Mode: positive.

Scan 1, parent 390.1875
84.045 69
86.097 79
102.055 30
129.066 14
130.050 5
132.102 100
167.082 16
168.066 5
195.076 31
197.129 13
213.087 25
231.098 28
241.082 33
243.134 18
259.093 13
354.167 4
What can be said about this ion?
[M+H]+ of C16H27N3O8; a weak lead is Glu-Glu-Leu, CC(C)CC(NC(=O)C(CCC(=O)O)NC(=O)C(N)CCC(=O)O)C(=O)O or something close to it. Retention 1.5 min.
Fragment ions: m/z 84.045 C4H6NO+; m/z 86.097 C5H12N+; m/z 102.055 C4H8NO2+; m/z 129.066 C5H9N2O2+; m/z 130.050 C5H8NO3+; m/z 132.102 C6H14NO2+; m/z 167.082 C8H11N2O2+; m/z 168.066 C8H10NO3+; m/z 195.076 C9H11N2O3+; m/z 197.129 C10H17N2O2+; m/z 213.087 C9H13N2O4+; m/z 231.098 C9H15N2O5+; m/z 241.082 C10H13N2O5+; m/z 243.134 C11H19N2O4+; m/z 259.093 C10H15N2O6+; m/z 354.167 C16H24N3O6+ (2 H2O lost)
Chance of each structure for C16H27N3O8 [M+H]+: Glu-Glu-Leu, CC(C)CC(NC(=O)C(CCC(=O)O)NC(=O)C(N)CCC(=O)O)C(=O)O (0.34); Glu-Glu-Ile, CCC(C)C(NC(=O)C(CCC(=O)O)NC(=O)C(N)CCC(=O)O)C(=O)O (0.10); other (0.56)

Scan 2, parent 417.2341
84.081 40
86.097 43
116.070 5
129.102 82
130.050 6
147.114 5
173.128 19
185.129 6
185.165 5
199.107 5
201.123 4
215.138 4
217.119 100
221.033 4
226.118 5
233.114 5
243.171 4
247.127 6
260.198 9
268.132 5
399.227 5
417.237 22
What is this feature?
Tentative composition C18H33N4O7+. Retention 1.6 min.
Fragment ions: m/z 84.081 C5H10N+; m/z 86.097 C5H12N+; m/z 116.070 C5H10NO2+; m/z 129.102 C6H13N2O+; m/z 130.050 C5H8NO3+; m/z 147.114 C6H15N2O2+; m/z 173.128 C8H17N2O2+; m/z 185.129 C9H17N2O2+; m/z 185.165 C10H21N2O+; m/z 199.107 C9H15N2O3+; m/z 201.123 C9H17N2O3+; m/z 217.119 C9H17N2O4+; m/z 233.114 C9H17N2O5+; m/z 243.171 C12H23N2O3+; m/z 260.198 C12H26N3O3+; m/z 417.237 C18H33N4O7+ precursor

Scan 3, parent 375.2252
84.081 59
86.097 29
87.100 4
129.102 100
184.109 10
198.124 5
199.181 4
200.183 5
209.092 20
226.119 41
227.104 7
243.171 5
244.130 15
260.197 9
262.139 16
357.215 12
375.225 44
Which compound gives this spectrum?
Likely formula C16H30N4O6 ([M+H]+, ion C16H31N4O6+). Likely class: Polypeptides. Retention 1.5 min.
Fragment ions: m/z 84.081 C5H10N+; m/z 86.097 C5H12N+; m/z 129.102 C6H13N2O+; m/z 184.109 C8H14N3O2+; m/z 198.124 C9H16N3O2+; m/z 199.181 C11H23N2O+; m/z 226.119 C10H16N3O3+; m/z 227.104 C10H15N2O4+; m/z 243.171 C12H23N2O3+; m/z 260.197 C12H26N3O3+; m/z 375.225 C16H31N4O6+ precursor
Chance of each structure for C16H30N4O6 [M+H]+: Asp-Lys-Leu, CC(C)CC(NC(=O)C(CCCCN)NC(=O)C(N)CC(=O)O)C(=O)O (0.07); Asp-Lys-Ile, CCC(C)C(NC(=O)C(CCCCN)NC(=O)C(N)CC(=O)O)C(=O)O (0.04); other (0.89)

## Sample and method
Source: Bacillus subtilis
Mass spectrometer: Q Exactive
Project: Bacillus-Fungus interaction IV
